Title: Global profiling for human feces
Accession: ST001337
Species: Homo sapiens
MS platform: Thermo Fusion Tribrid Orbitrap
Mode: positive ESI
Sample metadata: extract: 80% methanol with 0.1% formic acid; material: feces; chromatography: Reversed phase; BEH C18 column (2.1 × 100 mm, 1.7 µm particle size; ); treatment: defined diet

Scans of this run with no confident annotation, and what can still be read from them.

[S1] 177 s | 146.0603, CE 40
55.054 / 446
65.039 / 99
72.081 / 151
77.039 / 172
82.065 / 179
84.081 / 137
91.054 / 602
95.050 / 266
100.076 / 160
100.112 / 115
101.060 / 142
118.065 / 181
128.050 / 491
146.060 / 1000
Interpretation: The ion is C9H8NO+. May be an in-source fragment. The spectrum may be mixed.

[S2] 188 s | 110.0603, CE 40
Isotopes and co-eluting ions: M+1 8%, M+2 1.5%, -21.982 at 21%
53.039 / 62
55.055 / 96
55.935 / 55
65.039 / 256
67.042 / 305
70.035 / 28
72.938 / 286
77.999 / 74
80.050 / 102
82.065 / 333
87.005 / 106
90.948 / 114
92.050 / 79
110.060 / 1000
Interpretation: Ion formula probably C6H8NO+. Confidence 0.71.
Peaks: 110.060 = C6H8NO+ precursor | 92.050 = C6H6N+ | 82.065 = C5H8N+ | 80.050 = C5H6N+ | 65.039 = C5H5+ | 55.055 = C4H7+ | 53.039 = C4H5+

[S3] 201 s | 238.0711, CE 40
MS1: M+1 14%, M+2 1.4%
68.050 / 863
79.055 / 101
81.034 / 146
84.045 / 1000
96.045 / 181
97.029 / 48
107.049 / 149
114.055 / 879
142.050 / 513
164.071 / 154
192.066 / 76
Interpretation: [M+H]+ of C11H11NO5; best candidate, uncertain: O=C(CN1C(=O)CCC1C(=O)O)c1ccco1. Class: Carboxylic acids and derivatives. Confidence 0.53.
Ranked candidates for C11H11NO5 [M+H]+: O=C(CN1C(=O)CCC1C(=O)O)c1ccco1, p=0.53 | other, p=0.47
Peaks: 192.066 = C10H10NO3+ | 164.071 = C9H10NO2+ | 142.050 = C6H8NO3+ | 114.055 = C5H8NO2+ | 107.049 = C7H7O+ | 97.029 = C5H5O2+ | 96.045 = C5H6NO+ | 84.045 = C4H6NO+ | 81.034 = C5H5O+ | 79.055 = C6H7+ | 68.050 = C4H6N+

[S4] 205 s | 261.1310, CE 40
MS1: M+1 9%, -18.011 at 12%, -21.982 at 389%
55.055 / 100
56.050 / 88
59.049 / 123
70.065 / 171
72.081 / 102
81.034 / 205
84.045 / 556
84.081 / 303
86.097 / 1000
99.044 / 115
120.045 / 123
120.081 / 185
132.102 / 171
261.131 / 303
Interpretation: No confident formula. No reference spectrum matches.

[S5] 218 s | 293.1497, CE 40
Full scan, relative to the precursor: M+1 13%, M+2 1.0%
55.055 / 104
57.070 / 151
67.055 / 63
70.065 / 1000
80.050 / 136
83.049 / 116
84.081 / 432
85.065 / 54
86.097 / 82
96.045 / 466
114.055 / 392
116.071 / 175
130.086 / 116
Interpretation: Ion formula probably C15H21N2O4+. The call may need more than this one scan. Confidence 0.67.
Peaks: 130.086 = C6H12NO2+ | 116.071 = C5H10NO2+ | 114.055 = C5H8NO2+ | 96.045 = C5H6NO+ | 86.097 = C5H12N+ | 85.065 = C5H9O+ | 84.081 = C5H10N+ | 83.049 = C5H7O+ | 80.050 = C5H6N+ | 70.065 = C4H8N+ | 67.055 = C5H7+ | 57.070 = C4H9+ | 55.055 = C4H7+

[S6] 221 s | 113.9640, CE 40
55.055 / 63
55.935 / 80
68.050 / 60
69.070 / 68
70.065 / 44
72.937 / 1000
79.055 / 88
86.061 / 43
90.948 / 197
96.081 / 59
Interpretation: Likely iron adduct ion: FeC2H4NO+. Confidence 0.97. The spectrum may be mixed.

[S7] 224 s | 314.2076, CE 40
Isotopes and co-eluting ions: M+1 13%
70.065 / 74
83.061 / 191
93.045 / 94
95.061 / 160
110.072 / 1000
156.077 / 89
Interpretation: Ion formula probably C15H28N3O4+. Confidence 0.84.
Peaks: 156.077 = C6H10N3O2+ | 110.072 = C5H8N3+ | 95.061 = C5H7N2+ | 93.045 = C5H5N2+ | 83.061 = C4H7N2+ | 70.065 = C4H8N+

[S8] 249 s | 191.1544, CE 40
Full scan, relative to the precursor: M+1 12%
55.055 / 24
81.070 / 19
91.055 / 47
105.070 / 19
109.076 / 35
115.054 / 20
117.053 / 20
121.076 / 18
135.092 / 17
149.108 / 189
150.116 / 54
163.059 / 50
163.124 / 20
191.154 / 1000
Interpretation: Ion formula probably C12H19N2+. The call may need more than this one scan. Confidence 0.84.
Peaks: 191.154 = C12H19N2+ precursor | 163.124 = C10H15N2+ | 150.116 = C9H14N2+• | 149.108 = C9H13N2+ | 135.092 = C8H11N2+ | 121.076 = C7H9N2+ | 109.076 = C6H9N2+ | 105.070 = C8H9+ | 91.055 = C7H7+ | 81.070 = C6H9+ | 55.055 = C4H7+

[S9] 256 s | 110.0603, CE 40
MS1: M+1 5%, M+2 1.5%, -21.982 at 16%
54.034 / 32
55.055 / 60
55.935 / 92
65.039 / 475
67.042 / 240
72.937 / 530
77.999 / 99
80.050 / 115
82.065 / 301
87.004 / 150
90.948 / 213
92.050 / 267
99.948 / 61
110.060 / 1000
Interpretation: Ion formula probably C6H8NO+. Confidence 0.71.
Peaks: 110.060 = C6H8NO+ precursor | 92.050 = C6H6N+ | 82.065 = C5H8N+ | 80.050 = C5H6N+ | 65.039 = C5H5+ | 55.055 = C4H7+ | 54.034 = C3H4N+

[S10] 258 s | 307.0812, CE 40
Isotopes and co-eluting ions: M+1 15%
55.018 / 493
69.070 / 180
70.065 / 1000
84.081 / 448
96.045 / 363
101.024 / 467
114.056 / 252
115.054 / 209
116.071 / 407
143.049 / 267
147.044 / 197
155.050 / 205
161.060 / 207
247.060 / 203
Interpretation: Precursor loses C2H4O2 to 247.060. No confident formula. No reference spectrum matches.

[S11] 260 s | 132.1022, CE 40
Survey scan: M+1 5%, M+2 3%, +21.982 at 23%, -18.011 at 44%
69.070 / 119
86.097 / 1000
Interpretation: [M+H]+ of C6H13NO2; probably Leucine, CC(C)CC(N)C(=O)O or a near isomer. Class: Carboxylic acids and derivatives. Confidence 0.76.
Ranked candidates for C6H13NO2 [M+H]+: Leucine, CC(C)CC(N)C(=O)O, p=0.40 | other, p=0.60
Peaks: 86.097 = C5H12N+ | 69.070 = C5H9+

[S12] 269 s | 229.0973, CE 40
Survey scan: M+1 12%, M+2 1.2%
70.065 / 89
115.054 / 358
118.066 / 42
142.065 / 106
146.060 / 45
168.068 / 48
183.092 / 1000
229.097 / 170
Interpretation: Ion C13H13N2O2+, likely [M+H]+ of C13H12N2O2; structure open. Confidence 0.84.
Ranked candidates for C13H12N2O2 [M+H]+: CC1=NC(C(=O)O)Cc2c1[nH]c1ccccc21, p=0.31 | other, p=0.69
Peaks: 229.097 = C13H13N2O2+ precursor | 183.092 = C12H11N2+ | 146.060 = C9H8NO+ | 142.065 = C10H8N+ | 118.066 = C8H8N+ | 115.054 = C9H7+ | 70.065 = C4H8N+

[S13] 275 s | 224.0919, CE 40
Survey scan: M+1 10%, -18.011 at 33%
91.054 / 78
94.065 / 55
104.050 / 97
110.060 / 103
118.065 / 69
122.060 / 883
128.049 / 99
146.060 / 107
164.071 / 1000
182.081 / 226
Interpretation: Ion formula probably C11H14NO4+. The call may need more than this one scan. Confidence 0.71.
Peaks: 182.081 = C9H12NO3+ | 164.071 = C9H10NO2+ | 146.060 = C9H8NO+ | 128.049 = C9H6N+ | 122.060 = C7H8NO+ | 118.065 = C8H8N+ | 110.060 = C6H8NO+ | 104.050 = C7H6N+ | 94.065 = C6H8N+ | 91.054 = C7H7+

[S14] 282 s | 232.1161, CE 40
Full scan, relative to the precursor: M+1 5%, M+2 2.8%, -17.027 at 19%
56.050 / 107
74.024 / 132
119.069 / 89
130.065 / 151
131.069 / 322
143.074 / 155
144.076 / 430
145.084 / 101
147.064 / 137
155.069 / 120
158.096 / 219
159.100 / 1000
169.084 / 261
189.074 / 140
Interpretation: The ion is C13H15N2O2+. The selected precursor is its M+1 isotope peak.

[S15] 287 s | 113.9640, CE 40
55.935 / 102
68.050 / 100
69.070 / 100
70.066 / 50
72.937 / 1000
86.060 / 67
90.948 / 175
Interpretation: Likely iron adduct ion: FeC2H4NO+. Confidence 0.97. The spectrum may be mixed.
